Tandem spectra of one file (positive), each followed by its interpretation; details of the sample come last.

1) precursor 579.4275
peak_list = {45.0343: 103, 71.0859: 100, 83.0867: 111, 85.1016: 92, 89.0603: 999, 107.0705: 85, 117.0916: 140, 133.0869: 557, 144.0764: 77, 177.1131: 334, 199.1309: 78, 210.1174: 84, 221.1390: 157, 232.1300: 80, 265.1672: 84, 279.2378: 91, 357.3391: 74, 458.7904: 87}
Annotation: Fragments with one fitting formula: 133.0869 C6H13O3+, 117.0916 C6H13O2+, 107.0705 C4H11O3+, 89.0603 C4H9O2+, 85.1016 C6H13+, 71.0859 C5H11+, 45.0343 C2H5O+. Commonly read as 133.0869 (polyethylene glycol unit), 89.0603 (polyethylene glycol unit), though other structures fit. Observed at 703 s.

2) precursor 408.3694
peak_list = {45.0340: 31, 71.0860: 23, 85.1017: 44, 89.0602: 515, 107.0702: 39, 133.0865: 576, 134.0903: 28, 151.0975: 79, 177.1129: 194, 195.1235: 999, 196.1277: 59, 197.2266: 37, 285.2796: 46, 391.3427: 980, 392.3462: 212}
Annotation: Tentatively 2-[2-[2-(2-tetradecoxyethoxy)ethoxy]ethoxy]ethanol, CCCCCCCCCCCCCCOCCOCCOCCOCCO or a related isomer (C22H46O5, [M+NH4]+). Likely class: Organooxygen compounds. Confidence 0.61. Observed at 677 s.
Possible structures for C22H46O5 [M+NH4]+ (probability): 0.61 2-[2-[2-(2-tetradecoxyethoxy)ethoxy]ethoxy]ethanol, CCCCCCCCCCCCCCOCCOCCOCCOCCO; 0.39 something else
Assigned peaks: 391.3427 C22H47O5+ (NH3 lost); 195.1235 C8H19O5+; 151.0975 C6H15O4+; 85.1017 C6H13+

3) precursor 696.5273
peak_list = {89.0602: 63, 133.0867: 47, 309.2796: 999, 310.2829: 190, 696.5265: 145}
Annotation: Tentatively CCCCCCCCC=CCCCCCCCC(=O)OCCOCCOCCOCCOCCOCCOCCOCCOCCO or a related isomer (C36H70O11, [M+NH4]+). Likely class: Fatty Acyls. Confidence 0.64. Observed at 690 s.
Possible structures for C36H70O11 [M+NH4]+ (probability): 0.64 CCCCCCCCC=CCCCCCCCC(=O)OCCOCCOCCOCCOCCOCCOCCOCCOCCO; 0.36 something else
Assigned peaks: 696.5265 C36H74NO11+ precursor; 309.2796 C20H37O2+; 133.0867 C6H13O3+; 89.0602 C4H9O2+

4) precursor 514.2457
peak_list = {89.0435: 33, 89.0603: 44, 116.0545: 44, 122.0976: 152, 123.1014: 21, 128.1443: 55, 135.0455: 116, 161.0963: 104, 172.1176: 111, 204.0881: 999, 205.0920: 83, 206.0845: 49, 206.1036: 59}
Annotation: Fragments with one fitting formula: 128.1443 C8H18N+, 122.0976 C8H12N+. Observed at 683 s.

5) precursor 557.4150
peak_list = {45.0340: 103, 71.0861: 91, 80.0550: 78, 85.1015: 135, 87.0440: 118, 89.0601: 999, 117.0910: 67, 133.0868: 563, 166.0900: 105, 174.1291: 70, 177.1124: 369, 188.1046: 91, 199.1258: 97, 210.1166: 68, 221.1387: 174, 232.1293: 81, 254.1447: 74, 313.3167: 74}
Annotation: Fragments with one fitting formula: 174.1291 C12H16N+, 133.0868 C6H13O3+, 89.0601 C4H9O2+, 87.0440 C4H7O2+, 85.1015 C6H13+, 71.0861 C5H11+, 45.0340 C2H5O+. Commonly read as 133.0868 (polyethylene glycol unit), 89.0601 (polyethylene glycol unit), though other structures fit. Observed at 704 s.

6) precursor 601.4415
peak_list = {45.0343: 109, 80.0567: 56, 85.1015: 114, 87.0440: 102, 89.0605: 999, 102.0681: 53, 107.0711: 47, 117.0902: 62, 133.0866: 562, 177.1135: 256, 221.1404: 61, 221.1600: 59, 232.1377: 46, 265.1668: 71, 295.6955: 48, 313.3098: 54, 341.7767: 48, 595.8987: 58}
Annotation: Fragments with one fitting formula: 133.0866 C6H13O3+, 89.0605 C4H9O2+, 87.0440 C4H7O2+, 85.1015 C6H13+, 45.0343 C2H5O+. Commonly read as 133.0866 (polyethylene glycol unit), 89.0605 (polyethylene glycol unit), though other structures fit. Observed at 701 s.

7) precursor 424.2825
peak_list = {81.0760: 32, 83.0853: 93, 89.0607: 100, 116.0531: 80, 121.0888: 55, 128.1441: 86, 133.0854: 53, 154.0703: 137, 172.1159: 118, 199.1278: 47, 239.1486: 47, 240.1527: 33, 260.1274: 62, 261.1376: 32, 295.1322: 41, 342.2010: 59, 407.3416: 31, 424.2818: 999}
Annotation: Fragments with one fitting formula: 128.1441 C8H18N+, 89.0607 C4H9O2+. Commonly read as 89.0607 (polyethylene glycol unit), though other structures fit. Observed at 700 s.

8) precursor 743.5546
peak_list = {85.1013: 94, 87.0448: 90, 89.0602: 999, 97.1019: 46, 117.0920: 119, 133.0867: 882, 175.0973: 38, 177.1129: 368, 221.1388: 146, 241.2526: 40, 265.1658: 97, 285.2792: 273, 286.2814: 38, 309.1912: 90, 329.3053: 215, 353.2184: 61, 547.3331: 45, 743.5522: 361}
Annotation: C38H79O13+; most likely C38H78O13 as [M+H]+. No structure assigned. Likely class: Organooxygen compounds. Confidence 0.81. Observed at 667 s.
Possible structures for C38H78O13 [M+H]+ (probability): 0.46 CCCCCCCCCCCCCCOCCOCCOCCOCCOCCOCCOCCOCCOCCOCCOCCOCCO; 0.54 something else
Assigned peaks: 743.5522 C38H79O13+ precursor; 353.2184 C16H33O8+; 265.1658 C12H25O6+; 221.1388 C10H21O5+; 177.1129 C8H17O4+; 133.0867 C6H13O3+; 117.0920 C6H13O2+; 97.1019 C7H13+; 89.0602 C4H9O2+; 87.0448 C4H7O2+; 85.1013 C6H13+

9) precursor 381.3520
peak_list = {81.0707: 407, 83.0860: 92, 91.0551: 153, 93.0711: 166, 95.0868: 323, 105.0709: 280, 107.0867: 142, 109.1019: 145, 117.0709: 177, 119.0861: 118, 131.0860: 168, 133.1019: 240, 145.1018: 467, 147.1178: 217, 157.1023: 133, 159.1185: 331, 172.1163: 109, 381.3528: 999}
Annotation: C28H45+; most likely C28H48O2 as [M+H-2H2O]+. No structure assigned. Likely class: Steroids and steroid derivatives. Confidence 0.81. Observed at 667 s.
Assigned peaks: 381.3528 C28H45+ precursor; 159.1185 C12H15+; 157.1023 C12H13+; 147.1178 C11H15+; 145.1018 C11H13+; 133.1019 C10H13+; 131.0860 C10H11+; 119.0861 C9H11+; 117.0709 C9H9+; 109.1019 C8H13+; 107.0867 C8H11+; 105.0709 C8H9+; 95.0868 C7H11+; 93.0711 C7H9+; 91.0551 C7H7+; 83.0860 C6H11+; 81.0707 C6H9+

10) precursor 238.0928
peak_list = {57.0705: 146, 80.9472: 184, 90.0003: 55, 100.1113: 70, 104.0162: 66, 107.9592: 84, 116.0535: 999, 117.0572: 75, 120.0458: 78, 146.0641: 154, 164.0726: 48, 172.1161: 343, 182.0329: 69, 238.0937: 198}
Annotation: Ranked ion formulas (unconfirmed): C9H20NO2S2+ 0.23. Observed at 697 s.

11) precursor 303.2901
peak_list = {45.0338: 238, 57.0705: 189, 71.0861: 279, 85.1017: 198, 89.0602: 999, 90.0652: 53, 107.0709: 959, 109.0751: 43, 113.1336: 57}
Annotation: Tentatively 2-(2-tetradecoxyethoxy)ethanol, CCCCCCCCCCCCCCOCCOCCO or a related isomer (C18H38O3, [M+H]+). Likely class: Organooxygen compounds. Confidence 0.56. Observed at 677 s.
Possible structures for C18H38O3 [M+H]+ (probability): 0.56 2-(2-tetradecoxyethoxy)ethanol, CCCCCCCCCCCCCCOCCOCCO; 0.44 something else
Assigned peaks: 113.1336 C8H17+; 107.0709 C4H11O3+; 85.1017 C6H13+; 71.0861 C5H11+; 57.0705 C4H9+; 45.0338 C2H5O+

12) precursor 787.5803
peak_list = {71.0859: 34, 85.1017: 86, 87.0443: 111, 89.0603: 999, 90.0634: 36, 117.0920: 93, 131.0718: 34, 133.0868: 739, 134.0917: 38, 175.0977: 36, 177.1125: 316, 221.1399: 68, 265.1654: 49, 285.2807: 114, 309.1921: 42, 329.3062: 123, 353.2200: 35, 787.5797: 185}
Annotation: Best ion formula, uncertain: C40H83O14+. Likely class: Organooxygen compounds. Confidence 0.81. Observed at 667 s.
Assigned peaks: 787.5797 C40H83O14+ precursor; 329.3062 C20H41O3+; 309.1921 C14H29O7+; 285.2807 C18H37O2+; 265.1654 C12H25O6+; 221.1399 C10H21O5+; 177.1125 C8H17O4+; 133.0868 C6H13O3+; 117.0920 C6H13O2+; 89.0603 C4H9O2+; 87.0443 C4H7O2+; 85.1017 C6H13+

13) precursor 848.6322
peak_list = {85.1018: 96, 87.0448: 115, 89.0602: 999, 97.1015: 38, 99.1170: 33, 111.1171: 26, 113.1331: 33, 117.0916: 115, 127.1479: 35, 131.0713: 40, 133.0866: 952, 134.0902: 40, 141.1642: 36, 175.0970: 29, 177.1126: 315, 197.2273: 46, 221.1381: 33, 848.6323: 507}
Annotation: C42H90NO15+; most likely C42H86O15 as [M+NH4]+. No structure assigned. Likely class: Organooxygen compounds. Confidence 0.78. Observed at 665 s.
Possible structures for C42H86O15 [M+NH4]+ (probability): 0.47 CCCCCCCCCCCCCCOCCOCCOCCOCCOCCOCCOCCOCCOCCOCCOCCOCCOCCOCCO; 0.53 something else
Assigned peaks: 848.6323 C42H90NO15+ precursor; 197.2273 C14H29+; 177.1126 C8H17O4+; 133.0866 C6H13O3+; 117.0916 C6H13O2+; 89.0602 C4H9O2+; 87.0448 C4H7O2+; 85.1018 C6H13+

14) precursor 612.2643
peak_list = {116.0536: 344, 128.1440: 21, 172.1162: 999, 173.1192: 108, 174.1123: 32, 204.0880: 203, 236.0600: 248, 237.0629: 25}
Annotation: Ranked ion formulas (unconfirmed): C33H42NO8S+ 0.54. Top candidate: [M+H]+ of C33H41NO8S. Assuming C33H42NO8S+: fragment formulas: 236.0600 C8H14NO5S+, 204.0880 C8H14NO5+, 172.1162 C9H18NS+, 116.0536 C5H10NS+. Observed at 697 s.

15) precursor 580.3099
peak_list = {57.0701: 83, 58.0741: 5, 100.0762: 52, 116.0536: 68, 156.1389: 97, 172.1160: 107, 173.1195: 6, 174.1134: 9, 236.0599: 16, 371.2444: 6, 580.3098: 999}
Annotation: Ranked ion formulas (unconfirmed): C34H46NO5S+ 0.78. Assuming C34H46NO5S+: fragments: 236.0599 C8H14NO5S+, 174.1134 C8H16NO3+, 172.1160 C9H18NS+, 156.1389 C9H18NO+, 116.0536 C5H10NS+, 100.0762 C5H10NO+, 57.0701 C4H9+. Observed at 682 s.

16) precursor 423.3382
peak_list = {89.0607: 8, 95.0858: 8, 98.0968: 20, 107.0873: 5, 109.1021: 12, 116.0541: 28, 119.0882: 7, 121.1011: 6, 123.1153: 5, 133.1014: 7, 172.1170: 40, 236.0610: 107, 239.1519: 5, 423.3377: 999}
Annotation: Fragments with one fitting formula: 133.1014 C10H13+, 109.1021 C8H13+, 98.0968 C6H12N+, 95.0858 C7H11+, 89.0607 C4H9O2+. Observed at 686 s.

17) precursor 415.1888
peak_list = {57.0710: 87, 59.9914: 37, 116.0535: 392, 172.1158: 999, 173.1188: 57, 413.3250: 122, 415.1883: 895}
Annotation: C18H36N2NaOS3+; most likely C18H36N2OS3 as [M+Na]+. No structure assigned. This ion alone may not settle the call. Confidence 0.70. Observed at 681 s.
Assigned peaks: 415.1883 C18H36N2NaOS3+ precursor; 172.1158 C9H18NS+; 116.0535 C5H10NS+; 57.0710 C4H9+

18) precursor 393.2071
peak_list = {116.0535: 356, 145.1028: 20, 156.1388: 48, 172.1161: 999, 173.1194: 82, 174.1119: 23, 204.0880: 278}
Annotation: C18H37N2OS3+; most likely C18H36N2OS3 as [M+H]+. No structure assigned. Confidence 0.75. Observed at 681 s.
Possible structures for C18H36N2OS3 [M+H]+ (probability): 0.10 CCCCN(CCCC)C(=O)SSC(=S)N(CCCC)CCCC (in silico); 0.05 CCCCN(CCCC)C(=S)S(=O)C(=S)N(CCCC)CCCC (in silico); 0.85 something else
Assigned peaks: 204.0880 C9H18NS2+; 172.1161 C9H18NS+; 156.1388 C9H18NO+; 116.0535 C5H10NS+

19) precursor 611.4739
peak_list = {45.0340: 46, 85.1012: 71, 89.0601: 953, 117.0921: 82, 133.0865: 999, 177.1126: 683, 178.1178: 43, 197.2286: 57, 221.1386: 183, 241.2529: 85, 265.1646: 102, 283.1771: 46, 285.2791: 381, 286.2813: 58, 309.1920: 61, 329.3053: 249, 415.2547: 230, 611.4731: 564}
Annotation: [M+H]+ of C32H66O10; probably CCCCCCCCCCCCCCOCCOCCOCCOCCOCCOCCOCCOCCOCCO or a near isomer. Likely class: Organooxygen compounds. Confidence 0.72. Observed at 672 s.
Possible structures for C32H66O10 [M+H]+ (probability): 0.72 CCCCCCCCCCCCCCOCCOCCOCCOCCOCCOCCOCCOCCOCCO; 0.28 something else
Assigned peaks: 611.4731 C32H67O10+ precursor; 415.2547 C18H39O10+; 309.1920 C14H29O7+; 283.1771 C12H27O7+; 177.1126 C8H17O4+; 133.0865 C6H13O3+; 117.0921 C6H13O2+; 89.0601 C4H9O2+; 85.1012 C6H13+; 45.0340 C2H5O+

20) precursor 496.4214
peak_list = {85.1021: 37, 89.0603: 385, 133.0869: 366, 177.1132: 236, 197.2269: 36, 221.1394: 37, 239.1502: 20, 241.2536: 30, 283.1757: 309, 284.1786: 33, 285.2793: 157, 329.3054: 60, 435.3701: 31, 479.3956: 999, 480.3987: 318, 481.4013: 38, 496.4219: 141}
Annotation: Tentatively 3,6,9,12,15,18-Hexaoxadotriacontan-1-ol, CCCCCCCCCCCCCCOCCOCCOCCOCCOCCOCCO or a related isomer (C26H54O7, [M+NH4]+). Likely class: Organooxygen compounds. Confidence 0.67. Observed at 675 s.
Possible structures for C26H54O7 [M+NH4]+ (probability): 0.67 3,6,9,12,15,18-Hexaoxadotriacontan-1-ol, CCCCCCCCCCCCCCOCCOCCOCCOCCOCCOCCO; 0.33 something else
Assigned peaks: 496.4219 C26H58NO7+ precursor; 479.3956 C26H55O7+ (NH3 lost)

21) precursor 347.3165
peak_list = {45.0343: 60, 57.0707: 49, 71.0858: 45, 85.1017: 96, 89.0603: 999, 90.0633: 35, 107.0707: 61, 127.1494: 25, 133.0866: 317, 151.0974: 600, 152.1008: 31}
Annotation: [M+H]+ of C20H42O4; probably 2-[2-(2-tetradecoxyethoxy)ethoxy]ethanol, CCCCCCCCCCCCCCOCCOCCOCCO or a near isomer. Likely class: Organooxygen compounds. Confidence 0.74. Observed at 676 s.
Possible structures for C20H42O4 [M+H]+ (probability): 0.74 2-[2-(2-tetradecoxyethoxy)ethoxy]ethanol, CCCCCCCCCCCCCCOCCOCCOCCO; 0.26 something else
Assigned peaks: 151.0974 C6H15O4+; 107.0707 C4H11O3+; 85.1017 C6H13+; 71.0858 C5H11+; 57.0707 C4H9+; 45.0343 C2H5O+

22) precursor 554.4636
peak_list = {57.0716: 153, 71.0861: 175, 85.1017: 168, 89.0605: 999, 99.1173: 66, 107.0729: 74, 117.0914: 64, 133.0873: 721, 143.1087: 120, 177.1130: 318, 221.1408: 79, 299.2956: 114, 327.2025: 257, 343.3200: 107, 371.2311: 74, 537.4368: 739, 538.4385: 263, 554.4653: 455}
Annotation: Tentatively CCCCCCCCCCCCCCCOCCOCCOCCOCCOCCOCCOCCO or a related isomer (C29H60O8, [M+NH4]+). Likely class: Organooxygen compounds. Confidence 0.61. Observed at 695 s.
Possible structures for C29H60O8 [M+NH4]+ (probability): 0.61 CCCCCCCCCCCCCCCOCCOCCOCCOCCOCCOCCOCCO; 0.39 something else
Assigned peaks: 554.4653 C29H64NO8+ precursor; 327.2025 C14H31O8+; 299.2956 C19H39O2+; 117.0914 C6H13O2+; 99.1173 C7H15+; 85.1017 C6H13+; 71.0861 C5H11+

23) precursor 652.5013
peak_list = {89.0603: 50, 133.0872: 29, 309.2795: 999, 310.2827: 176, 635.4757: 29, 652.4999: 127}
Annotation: Tentatively CCCCCCCCC=CCCCCCCCC(=O)OCCOCCOCCOCCOCCOCCOCCOCCO or a related isomer (C34H66O10, [M+NH4]+). Likely class: Fatty Acyls. Confidence 0.58. Observed at 691 s.
Possible structures for C34H66O10 [M+NH4]+ (probability): 0.58 CCCCCCCCC=CCCCCCCCC(=O)OCCOCCOCCOCCOCCOCCOCCOCCO; 0.42 something else
Assigned peaks: 652.4999 C34H70NO10+ precursor; 309.2795 C20H37O2+

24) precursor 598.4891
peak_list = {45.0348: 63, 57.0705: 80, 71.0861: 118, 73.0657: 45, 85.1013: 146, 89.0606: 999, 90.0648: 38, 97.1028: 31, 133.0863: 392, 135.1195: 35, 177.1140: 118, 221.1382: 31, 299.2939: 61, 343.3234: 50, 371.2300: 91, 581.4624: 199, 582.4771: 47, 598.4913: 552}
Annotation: Tentatively CCCCCCCCCCCCCCCOCCOCCOCCOCCOCCOCCOCCOCCO or a related isomer (C31H64O9, [M+NH4]+). Likely class: Organooxygen compounds. Confidence 0.66. Observed at 695 s.
Possible structures for C31H64O9 [M+NH4]+ (probability): 0.66 CCCCCCCCCCCCCCCOCCOCCOCCOCCOCCOCCOCCOCCO; 0.34 something else
Assigned peaks: 598.4913 C31H68NO9+ precursor; 371.2300 C16H35O9+; 85.1013 C6H13+; 73.0657 C4H9O+; 71.0861 C5H11+; 57.0705 C4H9+

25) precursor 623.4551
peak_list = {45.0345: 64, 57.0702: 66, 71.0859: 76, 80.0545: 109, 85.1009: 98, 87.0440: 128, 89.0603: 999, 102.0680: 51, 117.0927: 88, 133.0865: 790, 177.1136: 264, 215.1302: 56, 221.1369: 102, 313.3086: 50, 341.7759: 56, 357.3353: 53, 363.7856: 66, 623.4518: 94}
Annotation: Fragments with one fitting formula: 133.0865 C6H13O3+, 89.0603 C4H9O2+, 87.0440 C4H7O2+, 71.0859 C5H11+, 57.0702 C4H9+. Commonly read as 133.0865 (polyethylene glycol unit), 89.0603 (polyethylene glycol unit), though other structures fit. Observed at 700 s.

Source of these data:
Sample origin: Streptomyces sp. BRA-346
Acquired on: ESI-qQTOF Impact II
Run details: dose: 100 uM; treatment: procaine; method: positive mode UPLC-MS/MS; extract: ethyl acetate crude extract
Study: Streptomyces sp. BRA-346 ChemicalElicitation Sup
